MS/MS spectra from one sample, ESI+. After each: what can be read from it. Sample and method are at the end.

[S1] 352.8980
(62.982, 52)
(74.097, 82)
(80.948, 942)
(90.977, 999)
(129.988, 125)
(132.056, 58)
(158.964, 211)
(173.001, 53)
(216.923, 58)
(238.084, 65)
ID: Reads as inorganic or metal-containing ion. Confidence 0.80. RT 365 s.

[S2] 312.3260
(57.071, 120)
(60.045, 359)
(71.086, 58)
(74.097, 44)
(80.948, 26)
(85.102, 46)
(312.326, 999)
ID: Tentatively N-octadecylacetamide, CCCCCCCCCCCCCCCCCCNC(C)=O or a related isomer (C20H41NO, [M+H]+). Confidence 0.68. RT 365 s.
Annotated peaks: 57.071 C4H9+; 60.045 C2H6NO+; 71.086 C5H11+; 74.097 C4H12N+; 85.102 C6H13+; 312.326 C20H42NO+ (precursor)
Ranked candidates for C20H41NO [M+H]+: N-octadecylacetamide, CCCCCCCCCCCCCCCCCCNC(C)=O: 68%; something else: 32%

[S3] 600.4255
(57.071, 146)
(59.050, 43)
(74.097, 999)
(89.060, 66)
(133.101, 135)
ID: Small ions: 133.101 C10H13+, 89.060 C4H9O2+. RT 335 s.

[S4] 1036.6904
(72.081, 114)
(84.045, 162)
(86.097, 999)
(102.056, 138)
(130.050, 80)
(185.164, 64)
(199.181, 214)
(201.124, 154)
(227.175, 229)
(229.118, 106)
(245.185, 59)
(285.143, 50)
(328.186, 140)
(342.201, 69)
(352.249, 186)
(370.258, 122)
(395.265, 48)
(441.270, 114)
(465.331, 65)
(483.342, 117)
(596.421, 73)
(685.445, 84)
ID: C53H94N7O13+; most likely C53H93N7O13 as [M+H]+. No structure assigned. Confidence 1.00. RT 337 s.
Annotated peaks: 72.081 C4H10N+; 84.045 C4H6NO+; 86.097 C5H12N+; 102.056 C4H8NO2+; 130.050 C5H8NO3+; 199.181 C11H23N2O+; 201.124 C9H17N2O3+; 227.175 C12H23N2O2+; 229.118 C8H15N5O3+•; 328.186 C13H24N6O4+•; 370.258 C18H34N4O4+•; 441.270 C20H41O10+; 685.445 C39H61N2O8+
Ranked candidates for C53H93N7O13 [M+H]+: Surfactin C, CC(C)CCCCCCCCCC1CC(O)=NC(CCC(=O)O)C(O)=NC(CC(C)C)C(O)=NC(CC(C)C)C(O)=NC(C(C)C)C(O)=NC(CC(=O)O)C(O)=NC(CC(C)C)C(O)=NC(CC(C)C)C(=O)O1: 30%; CCCCCCCCCCCCC1CC(=O)NC(CCC(=O)O)C(=O)NC(CC(C)C)C(=O)NC(CC(C)C)C(=O)NC(C(C)C)C(=O)NC(CC(=O)O)C(=O)NC(CC(C)C)C(=O)NC(CC(C)C)C(=O)O1: 15%; CC(C)CCCCCCCCCCC1OC(=O)C(CC(C)C)NC(=O)C(CC(C)C)NC(=O)C(CC(=O)O)NC(=O)C(C(C)C)NC(=O)C(CC(C)C)NC(=O)C(CC(C)C)NC(=O)C(CCC(=O)O)NC1=O: 7%; CCC(C)CCCCCCCCC1CC(O)=NC(CCC(=O)O)C(O)=NC(CC(C)C)C(O)=NC(CC(C)C)C(O)=NC(C(C)C)C(O)=NC(CC(=O)O)C(O)=NC(CC(C)C)C(O)=NC(CC(C)C)C(=O)O1: 6%; CCC(C)CCCCCCCCC1CC(=O)NC(CCC(=O)O)C(=O)NC(CC(C)C)C(=O)NC(CC(C)C)C(=O)NC(C(C)C)C(=O)NC(CC(=O)O)C(=O)NC(CC(C)C)C(=O)NC(C(C)CC)C(=O)O1: 5%; something else: 37%

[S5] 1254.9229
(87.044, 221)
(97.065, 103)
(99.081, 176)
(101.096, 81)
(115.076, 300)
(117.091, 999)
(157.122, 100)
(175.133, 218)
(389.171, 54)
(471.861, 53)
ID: Likely CC(O)COC(C)COC(C)COC(C)COC(C)COC(C)COC(C)COC(C)COC(C)COC(C)COC(C)COC(C)COC(C)COC(C)COC(C)COC(C)COC(C)COC(C)COC(C)COC(C)COC(C)CO (C63H128O22, [M+NH4]+). Confidence 0.77. RT 340 s.
Annotated peaks: 87.044 C4H7O2+; 97.065 C6H9O+; 99.081 C6H11O+; 101.096 C6H13O+; 115.076 C6H11O2+; 117.091 C6H13O2+; 157.122 C9H17O2+; 175.133 C9H19O3+
Ranked candidates for C63H128O22 [M+NH4]+: CC(O)COC(C)COC(C)COC(C)COC(C)COC(C)COC(C)COC(C)COC(C)COC(C)COC(C)COC(C)COC(C)COC(C)COC(C)COC(C)COC(C)COC(C)COC(C)COC(C)COC(C)CO: 77%; something else: 23%

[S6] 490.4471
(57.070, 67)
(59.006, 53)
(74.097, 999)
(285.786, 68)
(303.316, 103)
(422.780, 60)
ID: Ion formula probably C28H60NO5+. This ion alone may not settle the call. Confidence 0.79. RT 341 s.
Annotated peaks: 57.070 C4H9+; 74.097 C4H12N+

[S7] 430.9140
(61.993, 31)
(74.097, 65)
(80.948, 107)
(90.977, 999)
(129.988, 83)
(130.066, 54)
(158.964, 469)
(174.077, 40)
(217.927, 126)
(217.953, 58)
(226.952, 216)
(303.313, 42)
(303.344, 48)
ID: Probably not a sample metabolite as such: salt cluster ion, C6H6O12Na7+. Confidence 0.84. RT 367 s.

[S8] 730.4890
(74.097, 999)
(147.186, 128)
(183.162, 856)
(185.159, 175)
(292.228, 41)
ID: Ranked ion formulas (unconfirmed): C42H68NO9+ (score 0.50, explains 64%). The first would be C42H67NO9 as [M+H]+. Under C42H68NO9+: fragments: 292.228 C18H30NO2+, 74.097 C4H12N+. RT 351 s.

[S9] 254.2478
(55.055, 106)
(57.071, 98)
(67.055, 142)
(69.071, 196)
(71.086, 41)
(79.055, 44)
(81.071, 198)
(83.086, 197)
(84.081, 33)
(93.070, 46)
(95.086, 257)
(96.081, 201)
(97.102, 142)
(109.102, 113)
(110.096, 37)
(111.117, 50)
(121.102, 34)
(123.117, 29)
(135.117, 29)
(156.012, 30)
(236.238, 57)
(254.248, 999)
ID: C16H32NO+; most likely C16H31NO as [M+H]+. No structure assigned. Confidence 0.75. RT 336 s.
Annotated peaks: 55.055 C4H7+; 57.071 C4H9+; 67.055 C5H7+; 69.071 C5H9+; 71.086 C5H11+; 79.055 C6H7+; 81.071 C6H9+; 83.086 C6H11+; 84.081 C5H10N+; 93.070 C7H9+; 95.086 C7H11+; 96.081 C6H10N+; 97.102 C7H13+; 109.102 C8H13+; 110.096 C7H12N+; 111.117 C8H15+; 121.102 C9H13+; 123.117 C9H15+; 135.117 C10H15+; 236.238 C16H30N+ loss of H2O; 254.248 C16H32NO+ (precursor)

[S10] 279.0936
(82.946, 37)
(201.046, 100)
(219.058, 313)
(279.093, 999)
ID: Ion formula probably C18H16OP+. RT 366 s.

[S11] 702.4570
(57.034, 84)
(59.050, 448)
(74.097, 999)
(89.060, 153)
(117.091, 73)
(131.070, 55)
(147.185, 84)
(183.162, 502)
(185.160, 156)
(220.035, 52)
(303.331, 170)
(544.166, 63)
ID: Small ions: 131.070 C6H11O3+, 117.091 C6H13O2+, 89.060 C4H9O2+, 57.034 C3H5O+. RT 344 s.

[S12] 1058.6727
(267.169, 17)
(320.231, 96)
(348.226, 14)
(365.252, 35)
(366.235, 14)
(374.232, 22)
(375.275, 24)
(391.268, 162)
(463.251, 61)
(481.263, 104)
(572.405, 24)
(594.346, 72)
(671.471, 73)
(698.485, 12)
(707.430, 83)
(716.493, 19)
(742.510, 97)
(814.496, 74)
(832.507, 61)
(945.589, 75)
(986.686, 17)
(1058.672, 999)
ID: C53H93N7NaO13+; most likely C53H93N7O13 as [M+Na]+. No structure assigned. Confidence 0.99. RT 337 s.
Annotated peaks: 267.169 C12H24N2NaO3+; 348.226 C17H31N3NaO3+; 366.235 C14H32N5O6+; 391.268 C19H36N4NaO3+; 945.589 C47H82N6NaO12+; 1058.672 C53H93N7NaO13+ (precursor)
Ranked candidates for C53H93N7O13 [M+Na]+: Surfactin C, CC(C)CCCCCCCCCC1CC(O)=NC(CCC(=O)O)C(O)=NC(CC(C)C)C(O)=NC(CC(C)C)C(O)=NC(C(C)C)C(O)=NC(CC(=O)O)C(O)=NC(CC(C)C)C(O)=NC(CC(C)C)C(=O)O1: 30%; CC(C)CCCCCCCCCCC1OC(=O)C(CC(C)C)NC(=O)C(CC(C)C)NC(=O)C(CC(=O)O)NC(=O)C(C(C)C)NC(=O)C(CC(C)C)NC(=O)C(CC(C)C)NC(=O)C(CCC(=O)O)NC1=O: 10%; CCCCCCCCCCCCC1CC(=O)NC(CCC(=O)O)C(=O)NC(CC(C)C)C(=O)NC(CC(C)C)C(=O)NC(C(C)C)C(=O)NC(CC(=O)O)C(=O)NC(CC(C)C)C(=O)NC(CC(C)C)C(=O)O1: 10%; CCC(C)CCCCCCCCC1CC(O)=NC(CCC(=O)O)C(O)=NC(CC(C)C)C(O)=NC(CC(C)C)C(O)=NC(C(C)C)C(O)=NC(CC(=O)O)C(O)=NC(CC(C)C)C(O)=NC(CC(C)C)C(=O)O1: 6%; CCC(C)CCCCCCCCC1CC(=O)NC(CCC(=O)O)C(=O)NC(CC(C)C)C(=O)NC(CC(C)C)C(=O)NC(C(C)C)C(=O)NC(CC(=O)O)C(=O)NC(CC(C)C)C(=O)NC(C(C)CC)C(=O)O1: 6%; something else: 38%

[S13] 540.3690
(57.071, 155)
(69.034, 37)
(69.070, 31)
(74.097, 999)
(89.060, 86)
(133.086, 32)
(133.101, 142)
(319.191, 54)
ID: Ion formula probably C33H50NO5+. This spectrum alone may not be enough to confirm it. Confidence 0.55. RT 333 s.
Annotated peaks: 57.071 C4H9+; 74.097 C4H12N+; 133.101 C10H13+; 319.191 C19H27O4+
Ranked candidates for C33H49NO5 [M+H]+: Phe-DCA, CC(CCC(=O)NC(Cc1ccccc1)C(=O)O)C1CCC2C3CCC4CC(O)CCC4(C)C3CC(O)C12C: 12%; something else: 88%

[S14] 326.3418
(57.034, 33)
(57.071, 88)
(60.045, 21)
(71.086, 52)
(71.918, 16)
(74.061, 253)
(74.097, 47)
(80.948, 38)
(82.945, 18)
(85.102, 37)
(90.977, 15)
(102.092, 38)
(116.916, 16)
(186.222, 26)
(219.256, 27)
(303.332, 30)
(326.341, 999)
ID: C21H44NO+; most likely C21H43NO as [M+H]+. No structure assigned. Confidence 0.71. RT 365 s.
Annotated peaks: 57.034 C3H5O+; 57.071 C4H9+; 60.045 C2H6NO+; 71.086 C5H11+; 74.061 C3H8NO+; 74.097 C4H12N+; 85.102 C6H13+; 102.092 C5H12NO+; 186.222 C12H28N+; 326.341 C21H44NO+ (precursor)
Ranked candidates for C21H43NO [M+H]+: N-octadecylpropanamide, CCCCCCCCCCCCCCCCCCNC(=O)CC: 16%; N-nonadecylacetamide, CCCCCCCCCCCCCCCCCCCNC(C)=O: 5%; something else: 79%

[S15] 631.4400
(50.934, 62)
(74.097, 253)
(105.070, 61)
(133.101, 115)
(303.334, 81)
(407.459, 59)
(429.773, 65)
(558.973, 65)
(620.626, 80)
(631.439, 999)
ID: Ion formula C32H64NaO10+; adduct and structure open. This ion alone may not settle the call. RT 338 s.

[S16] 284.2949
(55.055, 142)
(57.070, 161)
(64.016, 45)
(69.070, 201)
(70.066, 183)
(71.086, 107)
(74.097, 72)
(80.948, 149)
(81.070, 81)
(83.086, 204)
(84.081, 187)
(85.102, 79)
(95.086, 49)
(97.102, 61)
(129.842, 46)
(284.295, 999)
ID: C18H38NO+; most likely C18H37NO as [M+H]+. No structure assigned. Confidence 0.88. RT 359 s.
Annotated peaks: 55.055 C4H7+; 57.070 C4H9+; 69.070 C5H9+; 70.066 C4H8N+; 71.086 C5H11+; 74.097 C4H12N+; 81.070 C6H9+; 83.086 C6H11+; 84.081 C5H10N+; 85.102 C6H13+; 95.086 C7H11+; 97.102 C7H13+; 284.295 C18H38NO+ (precursor)
Ranked candidates for C18H37NO [M+H]+: N-octadecylidenehydroxylamine, CCCCCCCCCCCCCCCCCC=NO: 18%; something else: 82%

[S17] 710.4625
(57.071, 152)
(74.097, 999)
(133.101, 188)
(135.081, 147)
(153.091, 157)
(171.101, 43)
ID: Small ions: 135.081 C9H11O+, 133.101 C10H13+. RT 337 s.

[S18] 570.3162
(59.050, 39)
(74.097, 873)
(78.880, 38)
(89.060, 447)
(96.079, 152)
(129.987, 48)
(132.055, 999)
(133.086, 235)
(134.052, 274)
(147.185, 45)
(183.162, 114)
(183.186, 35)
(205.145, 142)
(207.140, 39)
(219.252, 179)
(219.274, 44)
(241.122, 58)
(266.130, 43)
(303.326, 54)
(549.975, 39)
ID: Small ions: 133.086 C6H13O3+, 89.060 C4H9O2+. RT 363 s.

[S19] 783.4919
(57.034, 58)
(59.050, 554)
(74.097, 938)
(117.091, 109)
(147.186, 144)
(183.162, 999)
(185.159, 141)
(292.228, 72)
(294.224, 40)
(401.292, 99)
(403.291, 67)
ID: Small ions: 117.091 C6H13O2+, 74.097 C4H12N+. RT 343 s.

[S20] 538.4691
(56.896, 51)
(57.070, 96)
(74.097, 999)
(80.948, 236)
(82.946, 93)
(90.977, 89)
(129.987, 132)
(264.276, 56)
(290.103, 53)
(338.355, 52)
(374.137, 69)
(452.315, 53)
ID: Ion formula probably C29H64NO7+. A better scan would help confirm this. Confidence 0.50. RT 363 s.
Annotated peaks: 57.070 C4H9+

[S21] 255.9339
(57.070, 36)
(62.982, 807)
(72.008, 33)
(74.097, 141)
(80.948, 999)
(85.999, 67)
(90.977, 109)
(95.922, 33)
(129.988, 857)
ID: Reads as inorganic or metal-containing ion. Confidence 0.80. RT 362 s.

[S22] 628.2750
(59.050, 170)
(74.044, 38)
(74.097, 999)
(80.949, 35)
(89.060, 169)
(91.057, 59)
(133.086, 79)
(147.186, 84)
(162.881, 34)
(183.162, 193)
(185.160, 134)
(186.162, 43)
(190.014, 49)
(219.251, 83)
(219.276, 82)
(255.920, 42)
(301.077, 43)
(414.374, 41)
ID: Small ions: 133.086 C6H13O3+, 74.097 C4H12N+. Ranked ion formulas (unconfirmed): C33H42NO11+ (score 0.09, explains 42%). RT 342 s.

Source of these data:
Organism or sample type: Bacillus subtilis
Treatment: sulfamethoxazole
Title: ChemProp2-Xenobiotic Metabolism
